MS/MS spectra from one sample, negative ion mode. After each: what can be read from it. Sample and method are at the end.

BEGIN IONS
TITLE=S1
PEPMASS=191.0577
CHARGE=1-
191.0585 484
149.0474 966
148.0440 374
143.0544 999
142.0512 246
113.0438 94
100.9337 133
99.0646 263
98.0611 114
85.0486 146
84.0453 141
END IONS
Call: Composition C7H12NO3S-; not identified further. The selected precursor is its M+1 isotope peak. RT 10.0 min.

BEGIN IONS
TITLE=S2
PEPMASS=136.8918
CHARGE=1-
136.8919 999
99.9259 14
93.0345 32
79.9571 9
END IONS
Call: Reads as inorganic or metal-containing ion. A better scan would help confirm this. RT 9.9 min.

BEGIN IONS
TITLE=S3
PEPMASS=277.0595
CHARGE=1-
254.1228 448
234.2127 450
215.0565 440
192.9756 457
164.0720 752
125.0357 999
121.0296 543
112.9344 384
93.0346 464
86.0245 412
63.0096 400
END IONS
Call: [M+Cl]- of C10H14N2O5, probably Thymidine, Cc1cn(C2CC(O)C(CO)O2)c(=O)[nH]c1=O. A better scan would help confirm this. RT 10.0 min.
Assigned peaks: 63.0096 = CH3O3-; 86.0245 = C3H4NO2-; 93.0346 = C6H5O-; 121.0296 = C7H5O2-; 125.0357 = C5H5N2O2- (*n1cc(C)c(=O)[nH]c1=O); 164.0720 = C9H10NO2-
Possible structures for C10H14N2O5 [M+Cl]- (probability): Thymidine, Cc1cn(C2CC(O)C(CO)O2)c(=O)[nH]c1=O, p=83%; other, p=17%

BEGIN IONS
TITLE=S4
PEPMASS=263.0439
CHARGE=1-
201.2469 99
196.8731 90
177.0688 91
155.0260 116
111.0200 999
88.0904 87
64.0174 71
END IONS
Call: [M+Cl]- of C9H12N2O5; a weak lead is deoxyuridine, O=c1ccn(C2CC(O)C(CO)O2)c(=O)[nH]1 or something close to it. A better scan would help confirm this. RT 10.6 min.
Assigned peaks: 111.0200 = C4H3N2O2-
Possible structures for C9H12N2O5 [M+Cl]- (probability): deoxyuridine, O=c1ccn(C2CC(O)C(CO)O2)c(=O)[nH]1, p=35%; CC1OC(n2ccc(=O)[nH]c2=O)C(O)C1O, p=5%; other, p=60%

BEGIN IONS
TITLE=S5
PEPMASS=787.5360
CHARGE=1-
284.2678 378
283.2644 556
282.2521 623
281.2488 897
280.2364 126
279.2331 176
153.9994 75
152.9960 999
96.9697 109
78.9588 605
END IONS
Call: Tentatively the lipid PS 36:2 (C42H78NO10P, [M-H]-). The selected precursor is its M+1 isotope peak. RT 10.7 min.

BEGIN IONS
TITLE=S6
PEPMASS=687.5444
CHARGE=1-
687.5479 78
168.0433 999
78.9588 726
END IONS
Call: Likely formula C38H77N2O6P ([M-H]-, ion C38H76N2O6P-). RT 10.3 min.
Assigned peaks: 78.9588 = O3P-; 168.0433 = C4H11NO4P-; 687.5479 = C38H76N2O6P- (precursor)
Possible structures for C38H77N2O6P [M-H]- (probability): CCCCCCCCCCCCCC=CC(O)C(COP(=O)(O)OCCN(C)C)NC(=O)CCCCCCCCCCCCCCC, p=21%; other, p=79%

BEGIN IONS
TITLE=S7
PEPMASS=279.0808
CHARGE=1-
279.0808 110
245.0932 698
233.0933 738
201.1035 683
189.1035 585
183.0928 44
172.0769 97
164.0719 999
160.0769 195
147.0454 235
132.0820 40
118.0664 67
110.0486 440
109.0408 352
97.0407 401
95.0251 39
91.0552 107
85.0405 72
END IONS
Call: [M-H]- of C13H16N2O3S; a weak lead is 3-phenyl-2-(1,3-thiazolidine-4-carbonylamino)propanoic acid, O=C(O)C(Cc1ccccc1)NC(=O)C1CSCN1 or something close to it. RT 9.7 min.
Assigned peaks: 85.0405 = C3H5N2O-; 91.0552 = C7H7-; 97.0407 = C4H5N2O-; 109.0408 = C5H5N2O-; 110.0486 = C5H6N2O-•; 118.0664 = C8H8N-; 147.0454 = C9H7O2-; 160.0769 = C10H10NO-; 164.0719 = C9H10NO2-; 172.0769 = C11H10NO-; 183.0928 = C12H11N2-; 189.1035 = C11H13N2O-; 201.1035 = C12H13N2O-; 233.0933 = C12H13N2O3-; 245.0932 = C13H13N2O3-; 279.0808 = C13H15N2O3S- (precursor)
Possible structures for C13H16N2O3S [M-H]- (probability): 3-phenyl-2-(1,3-thiazolidine-4-carbonylamino)propanoic acid, O=C(O)C(Cc1ccccc1)NC(=O)C1CSCN1, p=61%; other, p=39%

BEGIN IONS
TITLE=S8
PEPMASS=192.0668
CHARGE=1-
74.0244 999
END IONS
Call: [M-H]- of C10H11NO3; best candidate, uncertain: Phenylacetylglycine, O=C(O)CNC(=O)Cc1ccccc1. RT 10.6 min.
Assigned peaks: 74.0244 = C2H4NO2-
Possible structures for C10H11NO3 [M-H]- (probability): Phenylacetylglycine, O=C(O)CNC(=O)Cc1ccccc1, p=68%; other, p=32%

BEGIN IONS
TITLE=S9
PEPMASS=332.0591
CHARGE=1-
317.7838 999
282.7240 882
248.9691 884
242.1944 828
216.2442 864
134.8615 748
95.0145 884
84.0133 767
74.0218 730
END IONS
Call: Best ion formula, uncertain: C11H15ClN5O3S-. A better scan would help confirm this. Much of the strong signal is not assigned to this ion. RT 10.0 min.

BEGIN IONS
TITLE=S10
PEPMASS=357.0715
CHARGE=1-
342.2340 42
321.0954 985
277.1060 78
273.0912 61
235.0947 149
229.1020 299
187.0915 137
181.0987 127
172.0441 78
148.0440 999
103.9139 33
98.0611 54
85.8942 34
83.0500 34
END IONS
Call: [M+Cl]- of C12H22N2O4S2; probably CSCCC(NC(=O)C(CCSC)NC(C)=O)C(=O)O or a near isomer. RT 10.2 min.
Assigned peaks: 98.0611 = C5H8NO-; 148.0440 = C5H10NO2S-; 172.0441 = C7H10NO2S-; 181.0987 = C9H13N2O2-; 187.0915 = C8H15N2OS-; 229.1020 = C10H17N2O2S-; 235.0947 = C9H19N2OS2-; 273.0912 = C11H17N2O4S-; 277.1060 = C11H21N2O2S2-; 321.0954 = C12H21N2O4S2-
Possible structures for C12H22N2O4S2 [M+Cl]- (probability): CSCCC(NC(=O)C(CCSC)NC(C)=O)C(=O)O, p=72%; other, p=28%

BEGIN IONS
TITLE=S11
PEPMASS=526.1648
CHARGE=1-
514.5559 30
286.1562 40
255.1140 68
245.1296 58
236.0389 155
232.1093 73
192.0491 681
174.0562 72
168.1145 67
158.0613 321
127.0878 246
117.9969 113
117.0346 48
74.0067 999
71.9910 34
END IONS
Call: Likely formula C26H29N3O7S ([M-H]-, ion C26H28N3O7S-). RT 10.0 min.
Assigned peaks: 74.0067 = C2H4NS-; 117.0346 = C8H5O-; 117.9969 = C3H4NO2S-; 127.0878 = C6H11N2O-; 158.0613 = C10H8NO-; 168.1145 = C8H14N3O-; 174.0562 = C10H8NO2-; 192.0491 = C10H10NOS-; 232.1093 = C12H14N3O2-; 236.0389 = C11H10NO3S-; 245.1296 = C14H17N2O2-; 255.1140 = C15H15N2O2-; 286.1562 = C16H20N3O2-

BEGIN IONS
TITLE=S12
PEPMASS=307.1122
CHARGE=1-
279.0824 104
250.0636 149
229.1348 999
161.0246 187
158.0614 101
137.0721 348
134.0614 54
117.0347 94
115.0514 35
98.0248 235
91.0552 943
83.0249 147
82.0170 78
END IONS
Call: [M-H]- of C15H20N2O3S; best candidate, uncertain: benzylpenilloic acid, CC1(C)SC(CNC(=O)Cc2ccccc2)NC1C(=O)O. RT 9.9 min.
Assigned peaks: 83.0249 = C3H3N2O-; 91.0552 = C7H7-; 98.0248 = C4H4NO2-; 117.0347 = C8H5O-; 134.0614 = C8H8NO-; 137.0721 = C7H9N2O-; 158.0614 = C10H8NO-; 161.0246 = C9H5O3-; 229.1348 = C14H17N2O-
Possible structures for C15H20N2O3S [M-H]- (probability): benzylpenilloic acid, CC1(C)SC(CNC(=O)Cc2ccccc2)NC1C(=O)O, p=56%; CC1(C)CNC(C(NC(=O)Cc2ccccc2)C(=O)O)S1, p=3%; other, p=41%

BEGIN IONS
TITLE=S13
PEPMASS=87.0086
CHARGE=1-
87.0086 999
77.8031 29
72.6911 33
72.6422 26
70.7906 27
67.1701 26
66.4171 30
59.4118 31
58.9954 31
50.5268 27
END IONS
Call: Best ion formula, uncertain: C3H3O3-. Another ion of the same compound would help confirm this. RT 9.8 min.

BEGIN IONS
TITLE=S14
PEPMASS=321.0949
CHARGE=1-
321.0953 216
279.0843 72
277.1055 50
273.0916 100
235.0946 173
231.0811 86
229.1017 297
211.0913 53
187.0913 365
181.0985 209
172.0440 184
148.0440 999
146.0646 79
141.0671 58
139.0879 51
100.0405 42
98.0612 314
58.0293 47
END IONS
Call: [M-H]- of C12H22N2O4S2; probably CSCCC(NC(=O)C(CCSC)NC(C)=O)C(=O)O or a near isomer. Class: Carboxylic acids and derivatives. RT 10.1 min.
Assigned peaks: 58.0293 = C2H4NO-; 98.0612 = C5H8NO-; 100.0405 = C4H6NO2-; 139.0879 = C7H11N2O-; 141.0671 = C6H9N2O2-; 146.0646 = C6H12NOS-; 148.0440 = C5H10NO2S-; 172.0440 = C7H10NO2S-; 181.0985 = C9H13N2O2-; 187.0913 = C8H15N2OS-; 211.0913 = C10H15N2OS-; 229.1017 = C10H17N2O2S-; 231.0811 = C9H15N2O3S-; 235.0946 = C9H19N2OS2-; 273.0916 = C11H17N2O4S-; 277.1055 = C11H21N2O2S2-; 279.0843 = C10H19N2O3S2-; 321.0953 = C12H21N2O4S2- (precursor)
Possible structures for C12H22N2O4S2 [M-H]- (probability): CSCCC(NC(=O)C(CCSC)NC(C)=O)C(=O)O, p=76%; other, p=24%

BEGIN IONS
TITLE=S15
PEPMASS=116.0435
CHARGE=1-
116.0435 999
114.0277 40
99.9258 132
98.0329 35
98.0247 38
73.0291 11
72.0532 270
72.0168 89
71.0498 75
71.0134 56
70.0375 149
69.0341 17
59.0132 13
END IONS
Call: Composition C5H7O3-; not identified further. The selected precursor is its M+1 isotope peak. RT 9.8 min.

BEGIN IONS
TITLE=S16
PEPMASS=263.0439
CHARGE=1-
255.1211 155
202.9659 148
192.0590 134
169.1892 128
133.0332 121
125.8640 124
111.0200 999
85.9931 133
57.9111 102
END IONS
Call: Low-mass fragments fit 111.0200 C4H3N2O2-. Tentative formulas, best first: C8H12N2O6P- (35% of fragment height). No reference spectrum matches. RT 10.2 min.

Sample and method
Sample origin: Mus musculus
Acquired on: Thermo Exactive Plus Orbitrap
Material: bone marrow-derived macrophages
Genotype: wild type
Treatment: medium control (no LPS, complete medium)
Time: 9 h
Method: HILIC, negative mode
Sample: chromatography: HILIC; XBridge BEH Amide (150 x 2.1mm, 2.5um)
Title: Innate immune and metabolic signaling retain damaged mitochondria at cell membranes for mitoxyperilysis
